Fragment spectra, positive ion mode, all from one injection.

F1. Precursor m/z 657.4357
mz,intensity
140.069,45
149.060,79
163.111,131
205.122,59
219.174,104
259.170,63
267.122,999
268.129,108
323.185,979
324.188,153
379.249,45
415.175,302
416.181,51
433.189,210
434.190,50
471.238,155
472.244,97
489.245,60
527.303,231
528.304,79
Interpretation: [M+H]+ of C39H60O8; best candidate, uncertain: CC(C)(C)c1cc(CCC(=O)OCC(CO)(CO)COC(=O)CCc2cc(C(C)(C)C)c(O)c(C(C)(C)C)c2)cc(C(C)(C)C)c1O. Class: Benzene and substituted derivatives. It comes off at 513 s.
Peak formulas, by exact mass: 149.060 C9H9O2+; 163.111 C11H15O+; 205.122 C13H17O2+; 219.174 C15H23O+; 259.170 C17H23O2+; 267.122 C14H19O5+; 323.185 C18H27O5+; 379.249 C22H35O5+; 415.175 C23H27O7+; 433.189 C23H29O8+; 471.238 C27H35O7+; 489.245 C27H37O8+; 527.303 C31H43O7+
Candidates for C39H60O8 [M+H]+, with the chance of each: CC(C)(C)c1cc(CCC(=O)OCC(CO)(CO)COC(=O)CCc2cc(C(C)(C)C)c(O)c(C(C)(C)C)c2)cc(C(C)(C)C)c1O (64%); CC(C)(C)c1cc(CCC(=O)OCC(C)(COC(=O)CCc2cc(C(C)(C)C)c(O)c(C(C)(C)C)c2)C(O)O)cc(C(C)(C)C)c1O (7%); none of these (29%)

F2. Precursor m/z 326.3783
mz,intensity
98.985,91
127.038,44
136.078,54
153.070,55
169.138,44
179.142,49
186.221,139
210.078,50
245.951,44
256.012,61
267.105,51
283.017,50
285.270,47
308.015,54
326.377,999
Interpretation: [M]+ of C22H48N; a weak lead is Didecyl-dimethylammonium, CCCCCCCCCC[N+](C)(C)CCCCCCCCCC or something close to it. It comes off at 497 s.

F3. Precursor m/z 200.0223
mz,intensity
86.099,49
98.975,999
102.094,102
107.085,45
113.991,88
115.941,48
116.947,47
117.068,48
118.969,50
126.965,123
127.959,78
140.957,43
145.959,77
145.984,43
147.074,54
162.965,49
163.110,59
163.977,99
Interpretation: Reads as inorganic or metal-containing ion. A better scan would help confirm this. It comes off at 385 s.

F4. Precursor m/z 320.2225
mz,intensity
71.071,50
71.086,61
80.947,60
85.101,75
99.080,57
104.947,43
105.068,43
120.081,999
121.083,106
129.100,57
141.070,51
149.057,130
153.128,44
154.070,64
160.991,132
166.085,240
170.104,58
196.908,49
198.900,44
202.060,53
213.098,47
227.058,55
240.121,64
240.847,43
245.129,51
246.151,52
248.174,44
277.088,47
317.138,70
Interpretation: [M+H]+ of C19H29NO3; probably Phe-C10:0, CCCCCCCCCC(=O)NC(Cc1ccccc1)C(=O)O or a near isomer. Class: Carboxylic acids and derivatives. It comes off at 393 s.
Peak formulas, by exact mass: 71.086 C5H11+; 85.101 C6H13+; 99.080 C6H11O+; 120.081 C8H10N+; 141.070 C11H9+; 153.128 C10H17O+; 166.085 C9H12NO2+
Candidates for C19H29NO3 [M+H]+, with the chance of each: Phe-C10:0, CCCCCCCCCC(=O)NC(Cc1ccccc1)C(=O)O (34%); 2-(3,7-dimethyloctanoylamino)-3-phenylpropanoic acid, CC(C)CCCC(C)CC(=O)NC(Cc1ccccc1)C(=O)O (7%); none of these (59%)

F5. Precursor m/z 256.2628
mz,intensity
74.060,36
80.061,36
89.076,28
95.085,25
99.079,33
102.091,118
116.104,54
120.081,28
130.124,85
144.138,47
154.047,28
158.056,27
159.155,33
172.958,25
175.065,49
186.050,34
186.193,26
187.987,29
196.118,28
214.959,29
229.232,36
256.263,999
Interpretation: Ion formula probably C16H34NO+. It comes off at 495 s.

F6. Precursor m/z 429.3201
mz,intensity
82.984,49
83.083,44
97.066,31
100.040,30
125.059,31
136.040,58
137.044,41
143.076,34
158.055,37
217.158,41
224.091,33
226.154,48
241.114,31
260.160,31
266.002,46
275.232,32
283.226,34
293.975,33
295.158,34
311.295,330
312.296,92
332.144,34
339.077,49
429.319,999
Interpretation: By mass alone: 100.040 C4H6NO2+, 97.066 C6H9O+. It comes off at 455 s.

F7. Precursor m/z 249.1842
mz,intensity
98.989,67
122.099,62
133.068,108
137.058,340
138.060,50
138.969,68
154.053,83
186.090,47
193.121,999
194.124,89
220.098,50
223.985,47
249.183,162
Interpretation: Ion formula probably C16H25O2+. A better scan would help confirm this. It comes off at 407 s.
Peak formulas, by exact mass: 137.058 C8H9O2+; 193.121 C12H17O2+ loss of C4H8; 249.183 C16H25O2+ precursor

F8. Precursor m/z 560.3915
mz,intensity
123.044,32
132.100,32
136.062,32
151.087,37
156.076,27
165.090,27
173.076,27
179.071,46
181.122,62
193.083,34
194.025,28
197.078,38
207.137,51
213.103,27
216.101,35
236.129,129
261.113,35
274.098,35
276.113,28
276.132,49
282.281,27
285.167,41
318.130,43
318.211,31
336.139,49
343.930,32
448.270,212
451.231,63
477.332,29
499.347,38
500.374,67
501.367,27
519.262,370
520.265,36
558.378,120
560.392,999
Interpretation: Ion formula probably C33H54NO6+. A better scan would help confirm this. It comes off at 581 s.

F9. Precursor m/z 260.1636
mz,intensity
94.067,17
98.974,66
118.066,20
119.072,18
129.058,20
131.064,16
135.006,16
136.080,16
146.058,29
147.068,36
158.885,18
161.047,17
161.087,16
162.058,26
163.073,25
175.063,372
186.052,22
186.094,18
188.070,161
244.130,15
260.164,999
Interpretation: [M+H]+ of C16H21NO2; best candidate, uncertain: 2-heptyl-3-hydroxy-4(1H)-Quinolone, CCCCCCCc1nc2ccccc2c(O)c1O. Class: Quinolines and derivatives. It comes off at 452 s.
Peak formulas, by exact mass: 118.066 C8H8N+; 146.058 C9H8NO+; 188.070 C11H10NO2+ loss of C5H12; 260.164 C16H22NO2+ precursor
Candidates for C16H21NO2 [M+H]+, with the chance of each: 2-heptyl-3-hydroxy-4(1H)-Quinolone, CCCCCCCc1nc2ccccc2c(O)c1O (60%); 2-heptan-2-yl-3-hydroxy-1H-quinolin-4-one, CCCCCC(C)c1[nH]c2ccccc2c(=O)c1O (5%); none of these (35%)

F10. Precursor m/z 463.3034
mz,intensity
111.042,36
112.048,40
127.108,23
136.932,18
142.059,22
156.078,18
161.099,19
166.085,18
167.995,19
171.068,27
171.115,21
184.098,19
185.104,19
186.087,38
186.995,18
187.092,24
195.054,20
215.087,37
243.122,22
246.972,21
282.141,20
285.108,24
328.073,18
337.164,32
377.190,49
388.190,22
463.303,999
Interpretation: Ion formula probably C27H43O6+. It comes off at 439 s.

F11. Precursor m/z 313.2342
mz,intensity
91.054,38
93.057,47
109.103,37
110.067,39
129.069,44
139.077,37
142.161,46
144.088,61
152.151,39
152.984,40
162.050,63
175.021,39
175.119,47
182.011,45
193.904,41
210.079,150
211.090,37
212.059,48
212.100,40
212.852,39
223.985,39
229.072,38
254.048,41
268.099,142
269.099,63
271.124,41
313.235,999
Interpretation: By mass alone: 91.054 C7H7+. It comes off at 400 s.

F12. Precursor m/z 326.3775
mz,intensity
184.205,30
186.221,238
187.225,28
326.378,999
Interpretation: [M]+ of C22H48N; probably Didecyl-dimethylammonium, CCCCCCCCCC[N+](C)(C)CCCCCCCCCC or a near isomer. Class: Organonitrogen compounds. It comes off at 418 s.
Peak formulas, by exact mass: 184.205 C12H26N+; 186.221 C12H28N+; 326.378 C22H48N+ precursor
Candidates for C22H48N [M]+, with the chance of each: Didecyl-dimethylammonium, CCCCCCCCCC[N+](C)(C)CCCCCCCCCC (81%); none of these (19%)

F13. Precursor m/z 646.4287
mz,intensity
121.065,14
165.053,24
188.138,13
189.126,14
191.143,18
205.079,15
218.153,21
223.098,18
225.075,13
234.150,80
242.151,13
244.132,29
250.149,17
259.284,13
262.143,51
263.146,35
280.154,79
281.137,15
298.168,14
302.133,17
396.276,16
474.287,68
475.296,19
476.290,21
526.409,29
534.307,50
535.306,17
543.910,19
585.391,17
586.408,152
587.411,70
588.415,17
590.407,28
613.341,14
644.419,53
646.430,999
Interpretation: Likely formula C35H61NO8 ([M+Na]+, ion C35H61NNaO8+). A better scan would help confirm this. It comes off at 584 s.
Peak formulas, by exact mass: 121.065 C8H9O+; 191.143 C13H19O+; 223.098 C12H15O4+; 234.150 C14H20NO2+; 242.151 C14H21NNaO+; 263.146 C12H23O6+; 396.276 C22H38NO5+; 534.307 C27H45NNaO8+; 586.408 C33H57NNaO6+ loss of C2H4O2; 646.430 C35H61NNaO8+ precursor

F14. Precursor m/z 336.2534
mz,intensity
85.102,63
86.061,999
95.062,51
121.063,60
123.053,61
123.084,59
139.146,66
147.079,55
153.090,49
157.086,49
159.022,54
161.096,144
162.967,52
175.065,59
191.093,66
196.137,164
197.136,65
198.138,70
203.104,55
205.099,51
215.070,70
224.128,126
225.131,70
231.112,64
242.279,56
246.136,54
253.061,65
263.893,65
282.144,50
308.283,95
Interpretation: Ion formula probably C20H34NO3+. It comes off at 423 s.
Peak formulas, by exact mass: 85.102 C6H13+; 86.061 C4H8NO+; 147.079 C10H11O+; 153.090 C9H13O2+; 157.086 C8H13O3+; 161.096 C11H13O+; 224.128 C12H18NO3+

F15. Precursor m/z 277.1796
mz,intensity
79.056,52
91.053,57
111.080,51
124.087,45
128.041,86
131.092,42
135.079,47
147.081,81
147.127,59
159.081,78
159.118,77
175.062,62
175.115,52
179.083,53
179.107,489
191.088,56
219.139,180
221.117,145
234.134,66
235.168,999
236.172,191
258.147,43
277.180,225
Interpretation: Likely formula C17H24O3 ([M+H]+, ion C17H25O3+). It comes off at 420 s.
Peak formulas, by exact mass: 91.053 C7H7+; 111.080 C7H11O+; 135.079 C9H11O+; 147.081 C10H11O+; 159.081 C11H11O+; 159.118 C12H15+; 179.107 C11H15O2+ loss of C6H10O; 219.139 C14H19O2+ loss of C3H6O; 221.117 C13H17O3+ loss of C4H8; 235.168 C15H23O2+ loss of C2H2O; 277.180 C17H25O3+ precursor
Candidates for C17H24O3 [M+H]+, with the chance of each: (2,6-ditert-butyl-4-formylphenyl) acetate, CC(=O)Oc1c(C(C)(C)C)cc(C=O)cc1C(C)(C)C (11%); none of these (89%)

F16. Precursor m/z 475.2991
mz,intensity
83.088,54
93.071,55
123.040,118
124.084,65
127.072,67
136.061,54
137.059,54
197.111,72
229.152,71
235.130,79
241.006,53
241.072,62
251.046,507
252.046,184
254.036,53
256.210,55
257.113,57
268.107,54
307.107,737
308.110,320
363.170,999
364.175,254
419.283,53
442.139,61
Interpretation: Likely formula C28H43O4P ([M+H]+, ion C28H44O4P+). It comes off at 550 s.
Peak formulas, by exact mass: 93.071 C7H9+; 251.046 C12H12O4P+; 307.107 C16H20O4P+; 363.170 C20H28O4P+
Candidates for C28H43O4P [M+H]+, with the chance of each: bis(2,4-ditert-butylphenyl) hydrogen phosphate, CC(C)(C)c1ccc(OP(=O)(O)Oc2ccc(C(C)(C)C)cc2C(C)(C)C)c(C(C)(C)C)c1 (30%); bis(2,6-ditert-butylphenyl) hydrogen phosphate, CC(C)(C)c1cccc(C(C)(C)C)c1OP(=O)(O)Oc1c(C(C)(C)C)cccc1C(C)(C)C (7%); CC(C)(C)CC(C)(C)c1ccc(OP(=O)(O)Oc2ccc(C(C)(C)CC(C)(C)C)cc2)cc1 (4%); bis(3,5-ditert-butylphenyl) hydrogen phosphate, CC(C)(C)c1cc(OP(=O)(O)Oc2cc(C(C)(C)C)cc(C(C)(C)C)c2)cc(C(C)(C)C)c1 (3%); none of these (56%)

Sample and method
Mass spectrometer: impact
Run type: medium control
Time: 72 h
Medium: LB
Setting: static 24-well plate, 37 C
Project: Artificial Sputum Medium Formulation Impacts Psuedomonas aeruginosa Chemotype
